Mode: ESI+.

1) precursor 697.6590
strong (>30%): 523.4718
medium (5-30%): 95.0899 109.1060 120.9701 164.0104 225.2150 239.2360 [C16H31O+] 285.2420 313.2733 360.3224 [C22H43NNaO+] 415.2182 524.4758 537.4911 559.4735 657.4493
weak (<5%): 146.0007 155.0164 299.2525
-> Ion formula C44H86N2NaO2+; adduct and structure open. This scan alone may not settle the call. Eluted at 8.4 min.

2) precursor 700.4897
strong (>30%): 120.9706 164.0083 [C2H8NNaO4P+] 537.4881
medium (5-30%): 109.1072 123.1175 [C9H15+] 138.9763 145.9961 182.0190 [C2H10NNaO5P+] 195.0023 [C3H9NaO6P+] 239.2349 524.4733 525.4778 538.4922 559.4785 560.4841 561.4712 657.4532 [C34H67NaO8P+ (C2H5N lost)] 700.4899 [C36H72NNaO8P+ (precursor)]
-> Likely the lipid PE 31:0 (C36H72NO8P, [M+Na]+). Eluted at 8.5 min.

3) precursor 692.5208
strong (>30%): 523.4714 [C33H63O4+] 537.4872 [C34H65O4+]
medium (5-30%): 95.0930 97.1077 109.1050 137.1361 195.0020 225.2166 226.2250 239.2408 285.2405 313.2722 [C19H37O3+] 524.4737 538.5069 551.5001 552.5029 [C34H66NO4+] 689.5213 690.5229
-> Likely the lipid PE 32:0 (C37H74NO8P, [M+H]+). Eluted at 8.5 min.

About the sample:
Organism or sample type: Bacillus subtilis
MS platform: maXis
Strain: EA-CB0015
Genotype: morphotype T
Title: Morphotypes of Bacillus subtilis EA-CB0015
